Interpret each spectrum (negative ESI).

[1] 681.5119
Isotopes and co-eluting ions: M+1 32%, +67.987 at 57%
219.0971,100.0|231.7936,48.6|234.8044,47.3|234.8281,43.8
Likely inorganic or metal-containing ion. Confidence 0.65. Retention 16.9 min. CE 21.5.

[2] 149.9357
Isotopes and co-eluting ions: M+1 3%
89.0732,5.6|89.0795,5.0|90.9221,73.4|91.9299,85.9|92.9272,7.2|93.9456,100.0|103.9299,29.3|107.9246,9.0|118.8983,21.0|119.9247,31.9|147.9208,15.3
Likely inorganic or metal-containing ion. Confidence 0.80. Retention 16.9 min. CE 21.5.

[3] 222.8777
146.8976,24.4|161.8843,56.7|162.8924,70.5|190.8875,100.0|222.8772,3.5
Likely inorganic or metal-containing ion. Confidence 0.80. Retention 16.9 min. CE 21.5.

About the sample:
Organism: Solanum lycopersicum
Instrument: Thermo Q Exactive Plus Orbitrap
Method: C30 reversed phase, negative mode
Treatment: hypoxia (48 h waterlogging)
Strain: Moneymaker
Extract: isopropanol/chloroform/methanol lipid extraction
Material: roots
Run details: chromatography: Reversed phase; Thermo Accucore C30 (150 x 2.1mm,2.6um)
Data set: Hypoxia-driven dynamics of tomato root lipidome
